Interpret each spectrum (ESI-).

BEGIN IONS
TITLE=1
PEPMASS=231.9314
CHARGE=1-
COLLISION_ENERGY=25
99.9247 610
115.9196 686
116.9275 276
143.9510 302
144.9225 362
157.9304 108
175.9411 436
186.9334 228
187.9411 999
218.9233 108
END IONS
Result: Reads as inorganic or metal-containing ion. RT 16.8 min.

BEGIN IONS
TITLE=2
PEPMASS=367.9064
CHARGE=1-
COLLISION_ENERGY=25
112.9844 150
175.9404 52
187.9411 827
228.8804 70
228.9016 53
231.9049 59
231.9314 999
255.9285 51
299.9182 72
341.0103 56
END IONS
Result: Reads as inorganic or metal-containing ion. RT 16.8 min.

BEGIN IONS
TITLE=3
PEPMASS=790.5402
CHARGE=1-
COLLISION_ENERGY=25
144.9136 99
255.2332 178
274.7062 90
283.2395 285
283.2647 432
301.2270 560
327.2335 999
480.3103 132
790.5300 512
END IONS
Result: Likely formula C45H78NO8P ([M-H]-, ion C45H77NO8P-). Class: Glycerophospholipids. RT 16.8 min.
Peak assignments: 255.2332 C16H31O2- | 283.2647 C18H35O2- | 327.2335 C22H31O2- | 790.5300 C45H77NO8P- (precursor)

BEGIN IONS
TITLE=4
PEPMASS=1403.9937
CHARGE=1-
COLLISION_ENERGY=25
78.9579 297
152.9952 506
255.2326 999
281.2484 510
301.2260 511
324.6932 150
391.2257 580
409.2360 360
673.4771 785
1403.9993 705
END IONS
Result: Ion formula probably C77H145O17P2-. A better scan would help confirm this. RT 16.8 min.
Peak assignments: 152.9952 C3H6O5P- | 255.2326 C16H31O2- | 281.2484 C18H33O2- | 391.2257 C19H36O6P- | 409.2360 C19H38O7P- | 1403.9993 C77H145O17P2- (precursor)

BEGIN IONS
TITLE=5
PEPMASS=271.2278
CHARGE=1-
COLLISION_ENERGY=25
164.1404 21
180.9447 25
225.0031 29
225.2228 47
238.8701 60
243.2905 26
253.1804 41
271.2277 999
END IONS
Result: Ion formula probably C16H31O3-. RT 16.8 min.

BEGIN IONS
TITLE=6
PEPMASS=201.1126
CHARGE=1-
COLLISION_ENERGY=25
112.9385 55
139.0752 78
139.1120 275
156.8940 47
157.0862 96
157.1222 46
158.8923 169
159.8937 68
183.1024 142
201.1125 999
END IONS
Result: Composition C10H17O4-; not identified further. RT 16.8 min.

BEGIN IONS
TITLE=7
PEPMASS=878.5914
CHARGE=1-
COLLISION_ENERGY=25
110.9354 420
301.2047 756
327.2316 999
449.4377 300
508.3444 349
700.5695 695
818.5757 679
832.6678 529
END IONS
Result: Ion formula probably C49H85NO10P-. RT 16.8 min.

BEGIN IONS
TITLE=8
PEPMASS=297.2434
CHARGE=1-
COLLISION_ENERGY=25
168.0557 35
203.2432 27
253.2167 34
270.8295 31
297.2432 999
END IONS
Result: Ion formula probably C18H33O3-. RT 16.8 min.

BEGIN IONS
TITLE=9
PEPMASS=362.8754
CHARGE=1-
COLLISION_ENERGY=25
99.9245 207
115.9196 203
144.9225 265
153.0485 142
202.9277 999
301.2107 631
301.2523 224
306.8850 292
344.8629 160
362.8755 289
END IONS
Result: Reads as inorganic or metal-containing ion. RT 16.8 min.

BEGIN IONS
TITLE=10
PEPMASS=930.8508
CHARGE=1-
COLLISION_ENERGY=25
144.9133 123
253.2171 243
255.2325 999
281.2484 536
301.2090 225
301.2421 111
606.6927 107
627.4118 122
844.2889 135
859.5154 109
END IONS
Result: Ion formula probably C59H112NO6-. A better scan would help confirm this. RT 16.8 min.
Peak assignments: 253.2171 C16H29O2- | 255.2325 C16H31O2- | 281.2484 C18H33O2- | 606.6927 C42H88N-

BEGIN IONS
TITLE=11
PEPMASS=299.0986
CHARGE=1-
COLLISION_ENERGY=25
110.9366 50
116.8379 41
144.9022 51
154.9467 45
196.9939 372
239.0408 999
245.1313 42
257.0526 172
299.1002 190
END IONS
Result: Candidate ion formulas, none certain: C14H20ClN2OS- 0.16. The spectrum may be mixed. RT 16.8 min.

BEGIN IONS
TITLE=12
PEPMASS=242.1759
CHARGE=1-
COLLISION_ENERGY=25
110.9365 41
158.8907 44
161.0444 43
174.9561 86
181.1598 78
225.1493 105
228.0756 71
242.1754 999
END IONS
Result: Ion formula probably C13H24NO3-. A better scan would help confirm this. RT 16.9 min.

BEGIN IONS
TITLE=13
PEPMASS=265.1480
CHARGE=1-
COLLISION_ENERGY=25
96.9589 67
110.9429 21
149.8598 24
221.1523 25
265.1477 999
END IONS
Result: Ion formula probably C12H25O4S-. RT 16.9 min.

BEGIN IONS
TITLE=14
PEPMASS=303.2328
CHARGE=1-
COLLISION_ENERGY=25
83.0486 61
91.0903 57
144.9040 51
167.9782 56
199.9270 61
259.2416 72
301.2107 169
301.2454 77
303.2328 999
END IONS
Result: Ion formula probably C20H31O2-. May be an in-source fragment. RT 16.9 min.

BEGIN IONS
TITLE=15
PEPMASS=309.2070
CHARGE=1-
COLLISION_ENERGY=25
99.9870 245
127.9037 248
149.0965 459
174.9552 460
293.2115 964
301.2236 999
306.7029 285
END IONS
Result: Ion formula probably C18H29O4-. A better scan would help confirm this. Some main peaks are unassigned, so the spectrum may be mixed. RT 16.9 min.

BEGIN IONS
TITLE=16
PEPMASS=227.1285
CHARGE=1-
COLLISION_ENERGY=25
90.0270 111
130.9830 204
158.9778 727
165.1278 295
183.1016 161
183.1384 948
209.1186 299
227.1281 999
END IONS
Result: A weak lead: FA 12:2;O2, C12H20O4, [M-H]-. The spectrum may be mixed. RT 16.9 min.
Peak assignments: 165.1278 C11H17O- loss of CH2O3 | 183.1016 C10H15O3- loss of C2H4O | 183.1384 C11H19O2- loss of CO2 | 209.1186 C12H17O3- loss of H2O | 227.1281 C12H19O4- (precursor)

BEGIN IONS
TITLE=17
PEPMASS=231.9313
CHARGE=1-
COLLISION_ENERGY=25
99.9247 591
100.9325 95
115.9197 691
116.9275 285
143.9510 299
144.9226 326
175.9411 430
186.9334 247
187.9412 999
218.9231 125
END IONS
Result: Reads as inorganic or metal-containing ion. RT 16.9 min.

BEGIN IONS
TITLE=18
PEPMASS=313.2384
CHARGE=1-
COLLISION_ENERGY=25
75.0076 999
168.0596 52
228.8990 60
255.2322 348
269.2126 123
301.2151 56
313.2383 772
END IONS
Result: Likely formula C18H34O4 ([M-H]-, ion C18H33O4-). RT 16.9 min.

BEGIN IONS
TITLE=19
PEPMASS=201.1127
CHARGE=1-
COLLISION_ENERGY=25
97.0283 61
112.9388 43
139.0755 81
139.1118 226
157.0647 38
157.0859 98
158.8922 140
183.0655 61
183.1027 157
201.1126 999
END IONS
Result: Ion formula probably C10H17O4-. A better scan would help confirm this. The spectrum may be mixed. RT 16.9 min.
Peak assignments: 139.0755 C8H11O2- loss of C2H6O2 | 139.1118 C9H15O- loss of CH2O3 | 157.0859 C8H13O3- loss of C2H4O | 183.1027 C10H15O3- loss of H2O | 201.1126 C10H17O4- (precursor)

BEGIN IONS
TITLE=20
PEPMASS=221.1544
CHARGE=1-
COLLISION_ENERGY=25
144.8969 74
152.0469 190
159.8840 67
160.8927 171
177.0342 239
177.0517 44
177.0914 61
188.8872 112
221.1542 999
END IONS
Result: Ion formula probably C14H21O2-. May be an in-source fragment. The spectrum may be mixed. RT 16.9 min.

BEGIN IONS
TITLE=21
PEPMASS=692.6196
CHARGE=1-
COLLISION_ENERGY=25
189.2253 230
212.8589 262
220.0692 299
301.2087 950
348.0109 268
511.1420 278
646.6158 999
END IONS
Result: Ion formula probably C43H82NO5-. Some main peaks are unassigned, so the spectrum may be mixed. RT 16.9 min.

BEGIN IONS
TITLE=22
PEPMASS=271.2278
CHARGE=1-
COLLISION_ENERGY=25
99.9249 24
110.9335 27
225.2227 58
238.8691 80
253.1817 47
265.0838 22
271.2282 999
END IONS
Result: Ion formula probably C16H31O3-. RT 16.9 min.

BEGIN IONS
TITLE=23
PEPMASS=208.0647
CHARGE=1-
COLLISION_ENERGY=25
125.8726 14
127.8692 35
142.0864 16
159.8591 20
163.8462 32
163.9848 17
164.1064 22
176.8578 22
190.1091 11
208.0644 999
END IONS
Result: Reads as inorganic or metal-containing ion. A better scan would help confirm this. RT 16.9 min.

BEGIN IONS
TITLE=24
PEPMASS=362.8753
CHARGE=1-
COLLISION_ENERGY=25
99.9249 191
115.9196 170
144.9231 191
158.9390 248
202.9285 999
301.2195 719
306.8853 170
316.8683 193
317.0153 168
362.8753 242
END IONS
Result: Reads as inorganic or metal-containing ion. RT 17.0 min.

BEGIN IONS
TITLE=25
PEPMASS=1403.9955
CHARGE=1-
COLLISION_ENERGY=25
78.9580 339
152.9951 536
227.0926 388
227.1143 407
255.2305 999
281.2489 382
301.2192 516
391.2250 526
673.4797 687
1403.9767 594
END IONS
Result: Ion formula probably C77H145O17P2-. A better scan would help confirm this. RT 17.0 min.
Peak assignments: 78.9580 O3P- | 152.9951 C3H6O5P- | 227.0926 C11H15O5- | 227.1143 C8H19O7- | 281.2489 C18H33O2- | 391.2250 C19H36O6P-

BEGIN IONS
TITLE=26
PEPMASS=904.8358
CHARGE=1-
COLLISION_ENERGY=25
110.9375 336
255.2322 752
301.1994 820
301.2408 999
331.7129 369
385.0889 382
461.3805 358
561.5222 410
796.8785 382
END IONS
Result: Ion formula probably C57H110NO6-. A better scan would help confirm this. RT 17.0 min.

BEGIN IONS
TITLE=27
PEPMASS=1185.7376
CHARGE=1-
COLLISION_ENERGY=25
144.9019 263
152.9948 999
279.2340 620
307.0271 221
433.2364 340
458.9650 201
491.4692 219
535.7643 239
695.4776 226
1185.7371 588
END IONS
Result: Ion formula probably C63H111O16P2-. A better scan would help confirm this. RT 17.0 min.

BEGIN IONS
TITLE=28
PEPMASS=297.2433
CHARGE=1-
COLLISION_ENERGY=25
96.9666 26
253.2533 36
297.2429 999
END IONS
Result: Ion formula probably C18H33O3-. A better scan would help confirm this. RT 17.0 min.
Peak assignments: 253.2533 C17H33O- loss of CO2 | 297.2429 C18H33O3- (precursor)

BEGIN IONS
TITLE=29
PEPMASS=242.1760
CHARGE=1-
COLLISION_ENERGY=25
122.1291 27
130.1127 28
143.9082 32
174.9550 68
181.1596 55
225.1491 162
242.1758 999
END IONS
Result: Ion formula probably C13H24NO3-. A better scan would help confirm this. RT 17.0 min.
Peak assignments: 181.1596 C12H21O- loss of CH3NO2 | 225.1491 C13H21O3- loss of NH3 | 242.1758 C13H24NO3- (precursor)

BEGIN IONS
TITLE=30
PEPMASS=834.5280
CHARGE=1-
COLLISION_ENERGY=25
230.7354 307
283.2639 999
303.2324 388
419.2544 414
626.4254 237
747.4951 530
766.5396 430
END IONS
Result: Ion formula probably C46H77NO10P-. Class: Glycerophospholipids. RT 17.0 min.
Peak assignments: 283.2639 C18H35O2- | 303.2324 C20H31O2- | 747.4951 C43H72O8P- loss of C3H5NO2

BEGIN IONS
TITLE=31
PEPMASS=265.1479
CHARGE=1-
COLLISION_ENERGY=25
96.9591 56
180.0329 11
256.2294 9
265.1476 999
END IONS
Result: Ion formula probably C12H25O4S-. RT 17.0 min.
Peak assignments: 96.9591 HO4S- | 265.1476 C12H25O4S- (precursor)
Possible structures for C12H26O4S [M-H]- (probability): Dodecyl sulfate, CCCCCCCCCCCCOS(=O)(=O)O, p=0.30 | not listed, p=0.70

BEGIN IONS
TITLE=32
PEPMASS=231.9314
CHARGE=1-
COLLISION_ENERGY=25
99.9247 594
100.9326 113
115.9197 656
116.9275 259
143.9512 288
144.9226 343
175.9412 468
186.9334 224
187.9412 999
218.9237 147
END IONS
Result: Reads as inorganic or metal-containing ion. RT 17.0 min.

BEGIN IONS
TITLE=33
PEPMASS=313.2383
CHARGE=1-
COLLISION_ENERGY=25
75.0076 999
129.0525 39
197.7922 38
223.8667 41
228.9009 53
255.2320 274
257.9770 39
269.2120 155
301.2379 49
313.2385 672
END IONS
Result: Likely formula C18H34O4 ([M-H]-, ion C18H33O4-). RT 17.0 min.

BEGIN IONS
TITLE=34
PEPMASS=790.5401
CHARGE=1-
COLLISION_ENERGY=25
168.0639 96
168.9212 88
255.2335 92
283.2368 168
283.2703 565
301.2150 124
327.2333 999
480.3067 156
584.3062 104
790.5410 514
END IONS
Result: Likely formula C45H78NO8P ([M-H]-, ion C45H77NO8P-). RT 17.0 min.

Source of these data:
Sample origin: Mus musculus
Instrument: Thermo Q Exactive Plus Orbitrap
Sample: material: liver; treatment: 24 h fasting, no NAC; genotype: wild type; method: negative mode, reversed phase C18; chromatography: Reversed phase; ACQUITY UPLC CSH C18 (100 x 2.1mm,1.7um)
Dataset: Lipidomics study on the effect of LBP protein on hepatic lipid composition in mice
